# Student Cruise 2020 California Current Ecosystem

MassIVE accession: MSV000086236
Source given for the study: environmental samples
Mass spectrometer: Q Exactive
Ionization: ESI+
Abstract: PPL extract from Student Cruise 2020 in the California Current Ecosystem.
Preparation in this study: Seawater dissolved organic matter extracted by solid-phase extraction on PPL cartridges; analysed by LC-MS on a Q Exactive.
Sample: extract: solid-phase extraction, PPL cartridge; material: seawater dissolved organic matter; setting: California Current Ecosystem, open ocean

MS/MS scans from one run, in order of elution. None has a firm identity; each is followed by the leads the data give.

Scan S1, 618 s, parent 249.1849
137.060, 11 "C8H9O2+"; 193.122, 69 "C12H17O2+ from *c1cc(C(C)=O)cc(C(C)(C)C)c1O"; 249.185, 100 "precursor"
Identity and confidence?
Likely 3',5'-Bis(tert-butyl)-4'-hydroxyacetophenone, CC(=O)c1cc(C(C)(C)C)c(O)c(C(C)(C)C)c1 (C16H24O2, [M+H]+). (p = 0.86).
Structure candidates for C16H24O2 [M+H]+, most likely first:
  3',5'-Bis(tert-butyl)-4'-hydroxyacetophenone, CC(=O)c1cc(C(C)(C)C)c(O)c(C(C)(C)C)c1: 86%
  1-(3,5-dibutyl-4-hydroxyphenyl)ethanone, CCCCc1cc(C(C)=O)cc(CCCC)c1O: 4%
  none of these: 10%

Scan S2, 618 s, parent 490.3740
86.097, 2; 95.086, 3; 104.108, 70 "C5H14NO+"; 132.102, 13 "C6H14NO2+"; 327.254, 2; 490.374, 100 "precursor"
Best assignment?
Likely LDGCC 16:0, CCCCCCCCCCCCCCCC(=O)OCC(O)COC(OCC[N+](C)(C)C)C(=O)[O-] or a close isomer (C26H51NO7, [M+H]+). (p = 0.82).
Structure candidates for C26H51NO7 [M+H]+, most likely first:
  LDGCC 16:0, CCCCCCCCCCCCCCCC(=O)OCC(O)COC(OCC[N+](C)(C)C)C(=O)[O-]: 82%
  none of these: 18%

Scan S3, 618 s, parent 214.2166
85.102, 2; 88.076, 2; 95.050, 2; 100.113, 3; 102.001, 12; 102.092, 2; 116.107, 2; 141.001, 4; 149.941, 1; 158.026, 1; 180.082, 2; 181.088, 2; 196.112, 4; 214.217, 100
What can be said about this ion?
Ion formula probably C13H28NO+.

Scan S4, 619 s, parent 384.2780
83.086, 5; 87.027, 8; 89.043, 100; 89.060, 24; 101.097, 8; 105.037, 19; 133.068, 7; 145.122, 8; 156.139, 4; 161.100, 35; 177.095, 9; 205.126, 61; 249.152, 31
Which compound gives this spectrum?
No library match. No confident formula. Small ions: 101.097 C6H13O+, 89.060 C4H9O2+, 83.086 C6H11+. Possible markers: 89.060 (polyethylene glycol unit).

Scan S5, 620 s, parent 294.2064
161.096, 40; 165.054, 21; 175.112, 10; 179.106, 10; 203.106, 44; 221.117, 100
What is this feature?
The ion is C17H28NO3+.

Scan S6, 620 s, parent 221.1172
133.101, 5 "C10H13+ (loss of C3H4O3)"; 137.060, 18 "C8H9O2+ (loss of C5H8O)"; 161.096, 100 "C11H13O+ (loss of C2H4O2)"; 165.055, 95 "C9H9O3+ (loss of C4H8)"; 175.112, 22 "C12H15O+ (loss of CH2O2)"; 179.107, 80 "C11H15O2+ (loss of C2H2O)"; 193.122, 5 "C12H17O2+ (loss of CO)"; 203.107, 18 "C13H15O2+ (loss of H2O)"; 221.117, 79 "precursor"
Best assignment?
Likely formula C13H16O3 ([M+H]+, ion C13H17O3+). (p = 0.82).
Structure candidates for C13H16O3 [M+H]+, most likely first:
  CC(=O)C=CC12OC1(C)C=CC(=O)C2(C)C: 29%
  7-tert-butyl-1-oxaspiro[4.5]deca-6,9-diene-2,8-dione, CC(C)(C)C1=CC2(C=CC1=O)CCC(=O)O2: 5%
  none of these: 66%

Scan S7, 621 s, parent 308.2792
85.102, 23 "C6H13+"; 89.060, 100; 107.071, 6 "C4H11O3+"; 133.086, 32; 151.097, 82 "C6H15O4+"; 291.253, 24 "C16H35O4+ (loss of NH3)"
What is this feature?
Tentatively 2-[2-(2-decoxyethoxy)ethoxy]ethanol, CCCCCCCCCCOCCOCCOCCO or a related isomer (C16H34O4, [M+NH4]+). Class: Organooxygen compounds. (p = 0.56).
Structure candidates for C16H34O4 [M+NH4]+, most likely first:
  2-[2-(2-decoxyethoxy)ethoxy]ethanol, CCCCCCCCCCOCCOCCOCCO: 56%
  2-[2-[2-(8-methylnonoxy)ethoxy]ethoxy]ethanol, CC(C)CCCCCCCOCCOCCOCCO: 11%
  none of these: 33%

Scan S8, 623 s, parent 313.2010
111.044, 4 "C6H7O2+"; 165.091, 9 "C10H13O2+"; 165.128, 3; 207.138, 25 "C13H19O2+"; 249.149, 100 "C15H21O3+ (loss of C2H8O2)"; 281.176, 30 "C16H25O4+ (loss of CH4O)"
Identity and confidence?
Likely formula C17H28O5 ([M+H]+, ion C17H29O5+). (p = 0.77)

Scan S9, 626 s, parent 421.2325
81.071, 12 "C6H9+"; 95.086, 16 "C7H11+"; 105.071, 13 "C8H9+"; 107.086, 15 "C8H11+"; 109.065, 12 "C7H9O+"; 109.102, 12 "C8H13+"; 119.086, 20 "C9H11+"; 121.102, 12 "C9H13+"; 133.102, 13 "C10H13+"; 146.982, 25 "C2H5NaO4P+"; 157.102, 12 "C12H13+"; 221.055, 12 "C6H15NaO5P+"; 321.147, 18; 421.234, 100 "precursor"
Identity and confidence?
Likely Tri(butoxyethyl)phosphate, CCCCOCCOP(=O)(OCCOCCCC)OCCOCCCC (C18H39O7P, [M+Na]+). Class: Organic phosphoric acids and derivatives. This scan alone may not settle the call. (p = 0.73).
Structure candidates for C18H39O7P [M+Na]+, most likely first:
  Tri(butoxyethyl)phosphate, CCCCOCCOP(=O)(OCCOCCCC)OCCOCCCC: 76%
  tris[2-(2-methylpropoxy)ethyl] phosphate, CC(C)COCCOP(=O)(OCCOCC(C)C)OCCOCC(C)C: 5%
  none of these: 19%

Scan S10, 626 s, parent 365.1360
143.107, 100 "C8H15O2+"; 144.110, 74; 365.136, 41 "precursor"
Best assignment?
Likely formula C20H22O5 ([M+Na]+, ion C20H22NaO5+). This scan alone may not settle the call. (p = 0.84)

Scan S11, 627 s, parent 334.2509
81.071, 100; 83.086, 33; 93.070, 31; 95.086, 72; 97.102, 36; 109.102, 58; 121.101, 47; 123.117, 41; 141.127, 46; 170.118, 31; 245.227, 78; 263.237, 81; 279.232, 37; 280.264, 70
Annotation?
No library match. No confident formula. Small ions: 170.118 C9H16NO2+, 123.117 C9H15+, 121.101 C9H13+, 109.102 C8H13+, 97.102 C7H13+, 95.086 C7H11+, 93.070 C7H9+, 83.086 C6H11+, 81.071 C6H9+.

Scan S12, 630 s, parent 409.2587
105.070, 5 "C8H9+"; 109.101, 4; 111.044, 3; 153.055, 6 "C8H9O3+"; 181.050, 10 "C9H9O4+"; 191.107, 8 "C12H15O2+"; 209.117, 59 "C12H17O3+"; 219.102, 4 "C13H15O3+"; 237.112, 100 "C13H17O4+"; 251.047, 7; 252.050, 10; 293.175, 22 "C17H25O4+"; 322.129, 7; 392.207, 9
Identity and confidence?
Likely formula C23H36O6 ([M+H]+, ion C23H37O6+). (p = 0.86)

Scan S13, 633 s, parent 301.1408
95.086, 9 "C7H11+"; 107.086, 8 "C8H11+"; 119.086, 10 "C9H11+"; 121.102, 9 "C9H13+"; 145.102, 8 "C11H13+"; 171.117, 7 "C13H15+"; 199.149, 9 "C15H19+"; 223.149, 8; 227.143, 12 "C16H19O+ (loss of H3NaO3)"; 241.159, 20; 269.154, 35; 283.170, 9; 283.207, 8; 301.142, 100 "precursor"
Annotation?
Likely formula C16H22O4 ([M+Na]+, ion C16H22NaO4+). (p = 0.89)

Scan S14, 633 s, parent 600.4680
81.070, 4; 87.045, 4; 89.060, 100 "C4H9O2+"; 104.107, 3; 107.086, 4 "C8H11+"; 109.101, 4; 123.081, 4 "C8H11O+"; 133.086, 71 "C6H13O3+"; 145.102, 4 "C11H13+"; 177.112, 20 "C8H17O4+"; 221.138, 5; 415.254, 21 "C18H39O10+"
What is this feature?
Likely Polidocanol, CCCCCCCCCCCCOCCOCCOCCOCCOCCOCCOCCOCCOCCO or a close isomer (C30H62O10, [M+NH4]+). Class: Organooxygen compounds. (p = 0.83).
Structure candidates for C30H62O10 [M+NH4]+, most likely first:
  Polidocanol, CCCCCCCCCCCCOCCOCCOCCOCCOCCOCCOCCOCCOCCO: 83%
  none of these: 17%

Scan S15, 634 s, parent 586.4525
85.102, 19 "C6H13+"; 87.045, 16 "C4H7O2+"; 89.060, 100 "C4H9O2+"; 95.086, 4 "C7H11+"; 97.102, 5 "C7H13+"; 117.091, 9 "C6H13O2+"; 119.086, 4 "C9H11+"; 133.086, 57 "C6H13O3+"; 175.097, 5 "C8H15O4+"; 177.113, 18 "C8H17O4+"; 221.138, 4; 243.232, 8 "C15H31O2+"; 415.254, 5 "C18H39O10+"; 569.426, 6 "C29H61O10+ (loss of NH3)"
Annotation?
Tentatively CCCCCCCCCCCOCCOCCOCCOCCOCCOCCOCCOCCOCCO or a related isomer (C29H60O10, [M+NH4]+). (p = 0.69).
Structure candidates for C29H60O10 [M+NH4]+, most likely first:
  CCCCCCCCCCCOCCOCCOCCOCCOCCOCCOCCOCCOCCO: 69%
  none of these: 31%

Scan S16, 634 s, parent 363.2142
81.071, 35 "C6H9+"; 93.071, 26 "C7H9+"; 95.086, 33 "C7H11+"; 107.086, 32 "C8H11+"; 109.102, 27 "C8H13+"; 119.086, 45 "C9H11+"; 121.102, 32 "C9H13+"; 157.101, 35 "C12H13+"; 210.975, 61; 261.164, 36; 289.158, 85; 331.168, 28; 345.181, 34; 363.217, 100 "precursor"
Annotation?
Likely formula C19H32O5 ([M+Na]+, ion C19H32NaO5+). This ion alone may not settle the call. (p = 0.84)

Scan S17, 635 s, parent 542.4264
85.102, 17 "C6H13+"; 87.045, 5 "C4H7O2+"; 89.060, 100 "C4H9O2+"; 97.102, 4; 117.092, 5 "C6H13O2+"; 133.086, 55 "C6H13O3+"; 177.112, 17 "C8H17O4+"; 243.232, 7 "C15H31O2+"; 283.263, 5 "C18H35O2+"; 287.259, 4 "C17H35O3+"; 371.228, 5 "C16H35O9+"; 525.401, 7 "C27H57O9+ (loss of NH3)"
Annotation?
Tentatively CCCCCCCCCCCOCCOCCOCCOCCOCCOCCOCCOCCO or a related isomer (C27H56O9, [M+NH4]+). Class: Organooxygen compounds. (p = 0.52).
Structure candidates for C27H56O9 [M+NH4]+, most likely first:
  CCCCCCCCCCCOCCOCCOCCOCCOCCOCCOCCOCCO: 52%
  none of these: 48%

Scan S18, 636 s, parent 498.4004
85.102, 24 "C6H13+"; 87.045, 4; 89.060, 100 "C4H9O2+"; 97.102, 5 "C7H13+"; 117.091, 5 "C6H13O2+"; 133.086, 57 "C6H13O3+"; 177.112, 15 "C8H17O4+"; 243.232, 6 "C15H31O2+"; 287.258, 5; 327.202, 11 "C14H31O8+"; 481.373, 14
Identity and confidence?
Tentatively CCCCCCCCCCCOCCOCCOCCOCCOCCOCCOCCO or a related isomer (C25H52O8, [M+NH4]+). Class: Organooxygen compounds. (p = 0.55).
Structure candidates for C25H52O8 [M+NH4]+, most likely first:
  CCCCCCCCCCCOCCOCCOCCOCCOCCOCCOCCO: 55%
  none of these: 45%

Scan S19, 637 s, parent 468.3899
81.071, 9 "C6H9+"; 85.102, 8 "C6H13+"; 89.060, 100; 93.071, 9 "C7H9+"; 95.086, 9 "C7H11+"; 107.086, 8 "C8H11+"; 109.102, 10 "C8H13+"; 121.101, 9 "C9H13+"; 133.086, 71; 145.101, 11 "C11H13+"; 177.113, 18; 283.175, 67 "C12H27O7+"; 369.206, 9; 451.362, 7
Which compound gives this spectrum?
Likely formula C24H50O7 ([M+NH4]+, ion C24H54NO7+). Class: Organooxygen compounds. (p = 0.78).
Structure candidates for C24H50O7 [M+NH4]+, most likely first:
  Hexaethylene glycol monododecyl ether, CCCCCCCCCCCCOCCOCCOCCOCCOCCOCCO: 33%
  CCCCCCCCCCC(C)OCCOCCOCCOCCOCCOCCO (in silico): 5%
  none of these: 62%

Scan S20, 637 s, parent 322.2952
85.102, 20 "C6H13+"; 89.060, 100; 107.071, 7 "C4H11O3+"; 133.086, 24; 151.097, 69 "C6H15O4+"; 305.269, 12 "C17H37O4+ (loss of NH3)"
Identity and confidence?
Tentatively 2-[2-(2-undecoxyethoxy)ethoxy]ethanol, CCCCCCCCCCCOCCOCCOCCO or a related isomer (C17H36O4, [M+NH4]+). Class: Organooxygen compounds. (p = 0.69).
Structure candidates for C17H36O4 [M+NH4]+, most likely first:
  2-[2-(2-undecoxyethoxy)ethoxy]ethanol, CCCCCCCCCCCOCCOCCOCCO: 69%
  2-[2-[2-(9-methyldecoxy)ethoxy]ethoxy]ethanol, CC(C)CCCCCCCCOCCOCCOCCO: 7%
  none of these: 24%

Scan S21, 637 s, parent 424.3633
81.071, 6 "C6H9+"; 85.102, 17 "C6H13+"; 89.060, 100; 95.086, 9 "C7H11+"; 97.102, 7 "C7H13+"; 107.086, 8 "C8H11+"; 109.102, 11 "C8H13+"; 119.086, 7 "C9H11+"; 133.086, 68; 149.024, 10; 177.113, 9; 239.149, 70 "C10H23O6+"; 343.189, 8; 407.337, 10 "C22H47O6+ (loss of NH3)"
Identity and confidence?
Tentatively Laureth-5, CCCCCCCCCCCCOCCOCCOCCOCCOCCO or a related isomer (C22H46O6, [M+NH4]+). Class: Organooxygen compounds. (p = 0.62).
Structure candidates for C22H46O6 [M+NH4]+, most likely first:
  Laureth-5, CCCCCCCCCCCCOCCOCCOCCOCCOCCO: 62%
  none of these: 38%

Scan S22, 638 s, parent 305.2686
85.102, 20 "C6H13+"; 89.060, 100; 107.071, 5 "C4H11O3+"; 133.086, 18; 151.097, 28 "C6H15O4+"
Which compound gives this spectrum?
Likely 2-[2-(2-undecoxyethoxy)ethoxy]ethanol, CCCCCCCCCCCOCCOCCOCCO or a close isomer (C17H36O4, [M+H]+). Class: Organooxygen compounds. (p = 0.71).
Structure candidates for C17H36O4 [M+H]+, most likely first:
  2-[2-(2-undecoxyethoxy)ethoxy]ethanol, CCCCCCCCCCCOCCOCCOCCO: 71%
  2-[2-[2-(8-methyldecoxy)ethoxy]ethoxy]ethanol, CCC(C)CCCCCCCOCCOCCOCCO: 3%
  none of these: 26%

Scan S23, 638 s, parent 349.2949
85.102, 16 "C6H13+"; 89.060, 100; 95.086, 3; 97.102, 3; 107.071, 7 "C4H11O3+"; 133.086, 38; 151.097, 6 "C6H15O4+"; 177.113, 6; 195.123, 23 "C8H19O5+"; 233.153, 3; 317.211, 3; 349.296, 4 "precursor"
Annotation?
Tentatively 2-[2-[2-(2-undecoxyethoxy)ethoxy]ethoxy]ethanol, CCCCCCCCCCCOCCOCCOCCOCCO or a related isomer (C19H40O5, [M+H]+). Class: Organooxygen compounds. (p = 0.54).
Structure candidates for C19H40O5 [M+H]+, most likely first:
  2-[2-[2-(2-undecoxyethoxy)ethoxy]ethoxy]ethanol, CCCCCCCCCCCOCCOCCOCCOCCO: 54%
  2-[2-[2-[2-(3-methyldecoxy)ethoxy]ethoxy]ethoxy]ethanol, CCCCCCCC(C)CCOCCOCCOCCOCCO: 5%
  none of these: 41%

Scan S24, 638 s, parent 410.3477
85.029, 9 "C4H5O2+"; 85.102, 14 "C6H13+"; 89.060, 100; 97.102, 4 "C7H13+"; 107.086, 4 "C8H11+"; 121.102, 4 "C9H13+"; 133.086, 63; 147.117, 4 "C11H15+"; 151.097, 5 "C6H15O4+"; 177.113, 10; 195.122, 6; 221.117, 12; 239.149, 35 "C10H23O6+"; 393.321, 24
Annotation?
Tentatively 2-[2-[2-[2-(2-undecoxyethoxy)ethoxy]ethoxy]ethoxy]ethanol, CCCCCCCCCCCOCCOCCOCCOCCOCCO or a related isomer (C21H44O6, [M+NH4]+). Class: Organooxygen compounds. (p = 0.64).
Structure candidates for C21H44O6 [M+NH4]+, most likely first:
  2-[2-[2-[2-(2-undecoxyethoxy)ethoxy]ethoxy]ethoxy]ethanol, CCCCCCCCCCCOCCOCCOCCOCCOCCO: 64%
  CC(C)CCCCCCCCOCCOCCOCCOCCOCCO: 5%
  none of these: 31%

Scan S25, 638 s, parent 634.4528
83.086, 48 "C6H11+"; 89.060, 69 "C4H9O2+"; 97.102, 37 "C7H13+"; 111.081, 64 "C7H11O+"; 125.096, 69 "C8H13O+"; 133.086, 44 "C6H13O3+"; 139.075, 33 "C8H11O2+"; 143.070, 25 "C7H11O3+"; 157.086, 27 "C8H13O3+"; 189.112, 42 "C9H17O4+"; 203.128, 35 "C10H19O4+"; 291.232, 25; 415.233, 70; 429.249, 100
Which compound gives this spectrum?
Likely formula C33H60O10 ([M+NH4]+, ion C33H64NO10+). (p = 0.91)

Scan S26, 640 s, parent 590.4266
85.102, 21 "C6H13+"; 87.045, 14 "C4H7O2+"; 89.060, 100; 121.065, 29 "C8H9O+"; 133.086, 66; 135.081, 8 "C9H11O+"; 147.081, 15 "C10H11O+"; 149.096, 15 "C10H13O+"; 165.091, 23 "C10H13O2+"; 177.112, 15; 247.205, 19; 291.232, 39; 447.258, 9; 573.402, 11 "C31H57O9+ (loss of NH3)"
Best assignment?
Tentatively CCCCCCCCCc1ccc(OCCOCCOCCOCCOCCOCCOCCOCCO)cc1 or a related isomer (C31H56O9, [M+NH4]+). Class: Phenol ethers. (p = 0.52).
Structure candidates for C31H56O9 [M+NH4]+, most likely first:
  CCCCCCCCCc1ccc(OCCOCCOCCOCCOCCOCCOCCOCCO)cc1: 30%
  CCCCCCC(C)(C)c1ccc(OCCOCCOCCOCCOCCOCCOCCOCCO)cc1: 20%
  none of these: 50%

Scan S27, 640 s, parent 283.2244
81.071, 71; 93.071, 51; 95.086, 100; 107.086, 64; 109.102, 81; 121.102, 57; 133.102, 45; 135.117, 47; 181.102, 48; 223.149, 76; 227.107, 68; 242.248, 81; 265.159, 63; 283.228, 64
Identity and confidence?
Ion formula probably C17H31O3+.

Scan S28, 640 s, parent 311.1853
111.044, 4 "C6H7O2+"; 153.055, 8 "C8H9O3+"; 181.050, 4 "C9H9O4+"; 181.122, 3; 191.107, 5 "C12H15O2+"; 209.117, 100 "C12H17O3+"; 237.112, 88 "C13H17O4+ (loss of C4H10O)"; 255.123, 17 "C13H19O5+ (loss of C4H8)"; 293.175, 7 "C17H25O4+ (loss of H2O)"; 311.185, 6 "precursor"
Which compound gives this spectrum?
Ion formula probably C17H27O5+. (p = 0.83)

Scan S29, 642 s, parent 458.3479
85.102, 20 "C6H13+"; 89.060, 85; 93.070, 13 "C7H9+"; 121.065, 85 "C8H9O+"; 133.086, 71; 147.081, 11 "C10H11O+"; 149.097, 8 "C10H13O+"; 165.091, 57 "C10H13O2+"; 177.112, 10; 209.117, 25 "C12H17O3+"; 247.206, 20 "C17H27O+"; 291.232, 26; 315.180, 100 "C16H27O6+"; 441.321, 29
Which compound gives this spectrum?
Tentatively CCCCCCCCCc1ccc(OCCOCCOCCOCCOCCO)cc1 or a related isomer (C25H44O6, [M+NH4]+). Class: Benzene and substituted derivatives. (p = 0.51).
Structure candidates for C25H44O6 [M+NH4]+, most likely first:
  CCCCCCC(C)(C)c1ccc(OCCOCCOCCOCCOCCO)cc1: 28%
  CCCCCCCCCc1ccc(OCCOCCOCCOCCOCCO)cc1: 14%
  none of these: 58%
